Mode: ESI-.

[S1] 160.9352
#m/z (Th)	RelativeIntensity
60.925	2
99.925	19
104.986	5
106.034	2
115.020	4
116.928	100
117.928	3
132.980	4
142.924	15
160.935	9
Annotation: Reads as inorganic or metal-containing ion. The spectrum may be mixed. Retention time: 3.4 min. Energy setting: 35.

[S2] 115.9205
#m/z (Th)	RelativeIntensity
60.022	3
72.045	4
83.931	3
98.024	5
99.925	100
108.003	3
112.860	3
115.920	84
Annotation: Reads as inorganic or metal-containing ion. A better scan would help confirm this. Retention time: 3.4 min. Energy setting: 35.

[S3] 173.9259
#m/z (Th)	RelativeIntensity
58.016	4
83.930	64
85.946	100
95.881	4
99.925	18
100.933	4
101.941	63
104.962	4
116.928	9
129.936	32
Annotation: Reads as inorganic or metal-containing ion. Retention time: 3.4 min. Energy setting: 35.

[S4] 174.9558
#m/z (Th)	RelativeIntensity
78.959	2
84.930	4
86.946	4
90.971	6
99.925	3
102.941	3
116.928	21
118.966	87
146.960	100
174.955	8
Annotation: Likely calcium adduct ion: CaC3H3O6-. Retention time: 3.4 min. Energy setting: 35.

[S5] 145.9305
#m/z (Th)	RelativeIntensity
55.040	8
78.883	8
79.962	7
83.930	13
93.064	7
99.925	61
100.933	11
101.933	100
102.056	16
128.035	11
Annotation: Reads as inorganic or metal-containing ion. Retention time: 3.4 min. Energy setting: 35.

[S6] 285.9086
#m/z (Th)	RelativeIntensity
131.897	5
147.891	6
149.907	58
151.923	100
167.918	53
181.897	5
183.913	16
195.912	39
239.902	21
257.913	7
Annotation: Reads as inorganic or metal-containing ion. Retention time: 3.4 min. Energy setting: 35.

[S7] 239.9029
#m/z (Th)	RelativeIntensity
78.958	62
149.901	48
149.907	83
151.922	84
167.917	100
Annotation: Reads as inorganic or metal-containing ion. Retention time: 3.4 min. Energy setting: 35.

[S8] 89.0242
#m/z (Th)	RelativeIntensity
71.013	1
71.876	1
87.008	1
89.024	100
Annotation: Ion formula C3H5O3-; adduct and structure open. A better scan would help confirm this. Retention time: 3.4 min. Energy setting: 35.

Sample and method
Sample origin: Homo sapiens
MS platform: Thermo Fusion Tribrid Orbitrap
Study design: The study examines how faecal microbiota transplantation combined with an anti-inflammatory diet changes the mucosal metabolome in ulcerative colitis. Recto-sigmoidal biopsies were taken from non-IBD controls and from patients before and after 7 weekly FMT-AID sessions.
Sample metadata: material: colon biopsy; treatment: none (non-IBD control); clinical group: non-IBD control; chromatography: Reversed phase; ACQUITY UPLC CSH C18 (100 x 1 mm, 1.7 um); sample source: Biopsy
Project: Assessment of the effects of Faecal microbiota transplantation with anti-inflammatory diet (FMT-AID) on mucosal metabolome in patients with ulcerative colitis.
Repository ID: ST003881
